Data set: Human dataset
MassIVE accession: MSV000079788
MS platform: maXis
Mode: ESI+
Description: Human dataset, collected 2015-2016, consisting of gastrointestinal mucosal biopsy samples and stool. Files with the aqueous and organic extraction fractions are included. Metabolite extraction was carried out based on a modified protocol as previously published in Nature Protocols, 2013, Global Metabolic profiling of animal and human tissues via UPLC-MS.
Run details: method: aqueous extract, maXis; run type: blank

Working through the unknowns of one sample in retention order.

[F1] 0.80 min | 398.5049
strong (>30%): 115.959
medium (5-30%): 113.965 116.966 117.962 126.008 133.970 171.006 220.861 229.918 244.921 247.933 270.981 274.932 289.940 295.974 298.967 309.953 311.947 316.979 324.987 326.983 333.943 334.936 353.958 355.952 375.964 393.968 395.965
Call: Likely inorganic or metal-containing ion. This scan alone may not settle the call. Estimated probability 0.61.

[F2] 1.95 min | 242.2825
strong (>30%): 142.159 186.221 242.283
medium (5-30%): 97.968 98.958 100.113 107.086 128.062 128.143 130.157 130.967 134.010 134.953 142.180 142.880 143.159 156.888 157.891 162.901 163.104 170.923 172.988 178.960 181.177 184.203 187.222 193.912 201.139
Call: Ion formula C16H36N+; adduct and structure open.

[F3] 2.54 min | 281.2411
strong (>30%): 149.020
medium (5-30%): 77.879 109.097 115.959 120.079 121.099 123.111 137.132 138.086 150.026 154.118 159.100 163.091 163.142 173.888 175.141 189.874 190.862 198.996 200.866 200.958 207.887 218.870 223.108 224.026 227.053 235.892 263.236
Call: Formula: undetermined. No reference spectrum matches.

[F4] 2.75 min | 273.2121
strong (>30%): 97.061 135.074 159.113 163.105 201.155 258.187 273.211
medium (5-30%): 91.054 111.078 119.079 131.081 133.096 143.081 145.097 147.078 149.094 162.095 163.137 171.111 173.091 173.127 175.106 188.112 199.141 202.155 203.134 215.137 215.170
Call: Formula: undetermined. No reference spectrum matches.

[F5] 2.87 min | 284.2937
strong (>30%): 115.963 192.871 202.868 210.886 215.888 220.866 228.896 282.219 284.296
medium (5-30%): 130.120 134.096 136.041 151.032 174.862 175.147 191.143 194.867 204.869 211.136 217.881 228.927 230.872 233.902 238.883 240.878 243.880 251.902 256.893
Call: Best ion formula, uncertain: C18H38NO+. Some main peaks are unassigned, so the spectrum may be mixed.

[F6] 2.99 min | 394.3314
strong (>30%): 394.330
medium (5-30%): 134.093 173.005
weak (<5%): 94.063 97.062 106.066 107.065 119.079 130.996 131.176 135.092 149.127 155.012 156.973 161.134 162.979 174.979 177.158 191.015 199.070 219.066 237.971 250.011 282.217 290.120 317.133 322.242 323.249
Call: Fragments with one fitting formula: 149.127 C6H17N2O2+, 106.066 C7H8N+. Formula: undetermined. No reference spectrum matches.

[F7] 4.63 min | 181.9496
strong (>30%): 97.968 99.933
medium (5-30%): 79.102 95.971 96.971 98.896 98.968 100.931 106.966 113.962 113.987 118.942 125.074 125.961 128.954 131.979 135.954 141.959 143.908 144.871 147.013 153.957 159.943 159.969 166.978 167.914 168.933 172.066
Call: Likely inorganic or metal-containing ion. This scan alone may not settle the call. Estimated probability 0.77.

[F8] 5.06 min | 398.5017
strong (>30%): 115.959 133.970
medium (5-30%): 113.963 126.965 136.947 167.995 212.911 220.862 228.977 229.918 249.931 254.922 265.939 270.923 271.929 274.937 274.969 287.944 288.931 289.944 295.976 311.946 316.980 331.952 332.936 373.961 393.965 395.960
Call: Likely inorganic or metal-containing ion. This scan alone may not settle the call. Estimated probability 0.78.

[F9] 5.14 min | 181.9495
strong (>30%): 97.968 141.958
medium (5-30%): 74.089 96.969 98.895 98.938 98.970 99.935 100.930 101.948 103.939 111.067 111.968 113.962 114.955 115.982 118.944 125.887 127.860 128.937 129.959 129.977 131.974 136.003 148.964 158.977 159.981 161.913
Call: Likely inorganic or metal-containing ion. This scan alone may not settle the call. Estimated probability 0.78.

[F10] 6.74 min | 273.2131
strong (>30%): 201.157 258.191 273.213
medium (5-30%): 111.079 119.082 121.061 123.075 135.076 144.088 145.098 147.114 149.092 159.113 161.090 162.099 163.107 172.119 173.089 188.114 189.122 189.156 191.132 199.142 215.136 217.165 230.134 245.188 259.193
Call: Formula: undetermined. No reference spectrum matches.

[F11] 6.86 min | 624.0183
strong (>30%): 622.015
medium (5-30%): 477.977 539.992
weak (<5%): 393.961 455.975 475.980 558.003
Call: Likely inorganic or metal-containing ion. Estimated probability 0.80.

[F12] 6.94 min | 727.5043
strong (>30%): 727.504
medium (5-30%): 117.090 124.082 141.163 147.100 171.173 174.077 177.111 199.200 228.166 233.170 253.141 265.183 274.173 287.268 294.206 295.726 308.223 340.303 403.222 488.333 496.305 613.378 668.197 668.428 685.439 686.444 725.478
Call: Losses from the precursor: C3H9N to 668.428. Fragments with one fitting formula: 141.163 C10H21+. Formula: undetermined. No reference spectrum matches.

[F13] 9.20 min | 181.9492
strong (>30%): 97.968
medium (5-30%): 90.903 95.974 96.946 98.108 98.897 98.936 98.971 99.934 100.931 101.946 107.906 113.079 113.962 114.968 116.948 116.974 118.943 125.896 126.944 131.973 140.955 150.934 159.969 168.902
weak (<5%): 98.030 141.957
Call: Likely inorganic or metal-containing ion. Estimated probability 0.80.

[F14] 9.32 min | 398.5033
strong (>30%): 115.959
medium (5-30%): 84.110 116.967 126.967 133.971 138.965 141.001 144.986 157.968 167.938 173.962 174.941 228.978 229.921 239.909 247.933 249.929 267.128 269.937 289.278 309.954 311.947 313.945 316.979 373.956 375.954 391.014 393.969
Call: Likely inorganic or metal-containing ion. This scan alone may not settle the call. Estimated probability 0.75.

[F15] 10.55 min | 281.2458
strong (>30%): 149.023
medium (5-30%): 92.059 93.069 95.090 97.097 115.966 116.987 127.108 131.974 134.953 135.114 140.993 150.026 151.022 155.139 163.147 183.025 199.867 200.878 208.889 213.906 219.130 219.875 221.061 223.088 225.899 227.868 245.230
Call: Best ion formula, uncertain: C18H33O2+. This scan alone may not settle the call. Some main peaks are unassigned, so the spectrum may be mixed.

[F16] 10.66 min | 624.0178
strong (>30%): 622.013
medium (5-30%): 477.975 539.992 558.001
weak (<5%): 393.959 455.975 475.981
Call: Likely inorganic or metal-containing ion. Estimated probability 0.80.

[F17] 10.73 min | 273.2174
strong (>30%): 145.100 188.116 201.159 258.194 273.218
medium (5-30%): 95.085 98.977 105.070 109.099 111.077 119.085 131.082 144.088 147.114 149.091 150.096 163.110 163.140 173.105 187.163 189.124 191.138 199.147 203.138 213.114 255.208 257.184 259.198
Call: Losses from the precursor: H2O to 255.208. Ranked ion formulas (unconfirmed): C14H29N2O3+ (61% of fragment height). Top candidate: [M+H]+ of C14H28N2O3. If C14H29N2O3+: fragment formulas: 257.184 C13H25N2O3+, 255.208 C14H27N2O2+, 203.138 C9H19N2O3+, 201.159 C10H21N2O2+, 191.138 C8H19N2O3+, 189.124 C8H17N2O3+, 149.091 C5H13N2O3+, 145.100 C11H13+, 131.082 C5H11N2O2+, 119.085 C9H11+, 105.070 C8H9+, 95.085 C7H11+. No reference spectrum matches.

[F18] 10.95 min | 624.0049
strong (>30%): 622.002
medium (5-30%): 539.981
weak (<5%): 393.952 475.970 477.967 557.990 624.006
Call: Likely inorganic or metal-containing ion. Estimated probability 0.80.

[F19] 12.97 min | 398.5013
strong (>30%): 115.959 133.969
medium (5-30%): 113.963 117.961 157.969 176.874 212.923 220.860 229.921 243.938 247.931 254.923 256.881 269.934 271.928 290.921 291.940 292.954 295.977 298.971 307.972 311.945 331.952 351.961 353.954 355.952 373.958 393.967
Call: Likely inorganic or metal-containing ion. Estimated probability 0.80.
